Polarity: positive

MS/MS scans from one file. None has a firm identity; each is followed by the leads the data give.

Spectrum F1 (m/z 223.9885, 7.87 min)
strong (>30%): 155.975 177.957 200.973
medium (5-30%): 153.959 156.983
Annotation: Likely inorganic or metal-containing ion.

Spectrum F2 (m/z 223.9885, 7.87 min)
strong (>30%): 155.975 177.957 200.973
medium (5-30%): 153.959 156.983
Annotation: Likely inorganic or metal-containing ion.

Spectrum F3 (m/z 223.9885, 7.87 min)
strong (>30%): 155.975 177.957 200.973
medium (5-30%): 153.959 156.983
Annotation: Likely inorganic or metal-containing ion.

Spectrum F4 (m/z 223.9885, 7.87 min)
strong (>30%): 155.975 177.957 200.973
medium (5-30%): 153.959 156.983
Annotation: Likely inorganic or metal-containing ion.

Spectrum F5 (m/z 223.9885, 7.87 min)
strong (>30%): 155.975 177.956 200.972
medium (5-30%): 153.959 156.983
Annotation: Likely inorganic or metal-containing ion.

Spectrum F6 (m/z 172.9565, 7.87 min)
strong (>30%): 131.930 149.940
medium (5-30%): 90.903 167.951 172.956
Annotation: Likely inorganic or metal-containing ion.

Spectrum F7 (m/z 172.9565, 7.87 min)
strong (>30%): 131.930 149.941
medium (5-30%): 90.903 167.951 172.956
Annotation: Likely inorganic or metal-containing ion.

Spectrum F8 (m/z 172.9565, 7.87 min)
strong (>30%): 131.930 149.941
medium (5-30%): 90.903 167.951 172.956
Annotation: Likely inorganic or metal-containing ion.

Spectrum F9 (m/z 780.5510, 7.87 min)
strong (>30%): 780.552 [precursor]
medium (5-30%): 146.982 [C2H5NaO4P+] 597.485 721.478 [C39H71NaO8P+ (loss of C3H9N)]
weak (<5%): 109.101 121.101 [C9H13+] 135.117 [C10H15+] 575.503 [C37H67O4+]
Annotation: Ion C42H80NNaO8P+, likely [M+Na]+ of C42H80NO8P; structure open. Class: Glycerophospholipids.

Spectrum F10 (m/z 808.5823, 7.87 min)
strong (>30%): 808.583 [precursor]
medium (5-30%): 86.096 [C5H12N+] 146.982 [C2H5NaO4P+] 625.516 749.509 [C41H75NaO8P+ (loss of C3H9N)]
weak (<5%): 67.054 [C5H7+] 69.070 [C5H9+] 71.073 81.070 [C6H9+] 83.086 [C6H11+] 93.070 [C7H9+] 95.086 [C7H11+] 97.101 [C7H13+] 109.101 [C8H13+] 121.101 [C9H13+] 135.117 [C10H15+] 603.535 [C39H71O4+]
Annotation: Ion C44H84NNaO8P+, likely [M+Na]+ of C44H84NO8P; structure open.

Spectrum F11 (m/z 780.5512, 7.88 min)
strong (>30%): 780.552 [precursor]
medium (5-30%): 146.982 [C2H5NaO4P+] 597.485 721.478 [C39H71NaO8P+ (loss of C3H9N)]
weak (<5%): 109.101 121.101 [C9H13+] 135.117 [C10H15+] 575.503 [C37H67O4+]
Annotation: Ion C42H80NNaO8P+, likely [M+Na]+ of C42H80NO8P; structure open.

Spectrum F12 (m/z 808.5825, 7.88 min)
strong (>30%): 808.583 [precursor]
medium (5-30%): 86.096 [C5H12N+] 146.982 [C2H5NaO4P+] 625.516 749.509 [C41H75NaO8P+ (loss of C3H9N)]
weak (<5%): 67.054 [C5H7+] 69.070 [C5H9+] 71.073 81.070 [C6H9+] 83.086 [C6H11+] 95.086 [C7H11+] 97.101 [C7H13+] 109.101 [C8H13+] 121.101 [C9H13+] 135.117 [C10H15+] 603.534 [C39H71O4+]
Annotation: Ion C44H84NNaO8P+, likely [M+Na]+ of C44H84NO8P; structure open. Class: Glycerophospholipids.

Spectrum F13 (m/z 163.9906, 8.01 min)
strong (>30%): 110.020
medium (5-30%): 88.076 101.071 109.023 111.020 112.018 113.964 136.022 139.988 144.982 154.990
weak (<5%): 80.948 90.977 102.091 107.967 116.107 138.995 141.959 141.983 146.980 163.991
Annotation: Likely inorganic or metal-containing ion. This scan alone may not settle the call.

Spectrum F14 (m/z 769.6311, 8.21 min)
strong (>30%): 769.632 [precursor]
weak (<5%): 72.081 81.070 [C6H9+] 95.086 [C7H11+] 515.409 [C33H55O4+]
Annotation: The ion is C47H86NaO6+. Class: Glycerolipids. This scan alone may not settle the call.

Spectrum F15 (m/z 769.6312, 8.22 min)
strong (>30%): 769.632 [precursor]
weak (<5%): 72.081 81.070 [C6H9+] 95.086 [C7H11+] 515.408
Annotation: Ion C47H86NaO6+, likely [M+Na]+ of C47H86O6; structure open. Class: Glycerolipids. This scan alone may not settle the call.

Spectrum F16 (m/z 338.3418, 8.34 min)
strong (>30%): 256.264 [C16H34NO+ (loss of C6H10)] 338.342 [precursor]
weak (<5%): 83.086 [C6H11+] 88.076 [C4H10NO+] 102.091 [C5H12NO+]
Annotation: [M+H]+ of C22H43NO; probably N-cyclohexylhexadecanamide, CCCCCCCCCCCCCCCC(=O)NC1CCCCC1 or a near isomer. Class: Fatty Acyls.
Candidates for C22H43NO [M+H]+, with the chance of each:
- N-cyclohexylhexadecanamide, CCCCCCCCCCCCCCCC(=O)NC1CCCCC1: 75%
- not listed: 25%

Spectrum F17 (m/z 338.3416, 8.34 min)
strong (>30%): 338.342 [precursor]
medium (5-30%): 57.070 [C4H9+] 69.070 [C5H9+] 71.086 [C5H11+] 81.070 [C6H9+] 83.086 [C6H11+] 95.086 [C7H11+] 97.101 [C7H13+] 111.117 [C8H15+] 135.117 [C10H15+] 321.315 [C22H41O+ (loss of NH3)]
weak (<5%): 55.054 [C4H7+] 67.054 [C5H7+] 85.101 [C6H13+] 93.070 [C7H9+] 97.065 [C6H9O+] 100.076 [C5H10NO+] 107.086 [C8H11+] 109.101 [C8H13+] 111.081 [C7H11O+] 114.091 [C6H12NO+] 121.101 [C9H13+] 123.117 [C9H15+] 125.096 [C8H13O+] 128.107 [C7H14NO+] 142.123 [C8H16NO+] 149.133 [C11H17+] 163.148 [C12H19+]
Annotation: Ion C22H44NO+, likely [M+H]+ of C22H43NO; structure open. Class: Fatty Acyls.

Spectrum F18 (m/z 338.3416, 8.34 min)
strong (>30%): 338.341 [precursor]
medium (5-30%): 57.070 [C4H9+] 69.070 [C5H9+] 71.086 [C5H11+] 81.070 [C6H9+] 83.086 [C6H11+] 95.086 [C7H11+] 97.101 [C7H13+] 321.315 [C22H41O+ (loss of NH3)]
weak (<5%): 67.054 [C5H7+] 85.101 [C6H13+] 93.070 [C7H9+] 97.065 [C6H9O+] 100.076 [C5H10NO+] 107.086 [C8H11+] 109.101 [C8H13+] 111.080 [C7H11O+] 111.117 [C8H15+] 114.091 [C6H12NO+] 121.101 [C9H13+] 123.117 [C9H15+] 125.096 [C8H13O+] 125.133 [C9H17+] 128.107 [C7H14NO+] 135.117 [C10H15+] 142.123 [C8H16NO+] 149.132 [C11H17+] 163.148 [C12H19+]
Annotation: Ion C22H44NO+, likely [M+H]+ of C22H43NO; structure open. Class: Fatty Acyls.

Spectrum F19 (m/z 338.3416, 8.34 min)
strong (>30%): 256.263 [C16H34NO+ (loss of C6H10)] 338.342 [precursor]
weak (<5%): 83.086 [C6H11+] 88.076 [C4H10NO+] 102.091 [C5H12NO+]
Annotation: [M+H]+ of C22H43NO; probably N-cyclohexylhexadecanamide, CCCCCCCCCCCCCCCC(=O)NC1CCCCC1 or a near isomer.
Candidates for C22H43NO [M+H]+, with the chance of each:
- N-cyclohexylhexadecanamide, CCCCCCCCCCCCCCCC(=O)NC1CCCCC1: 75%
- not listed: 25%
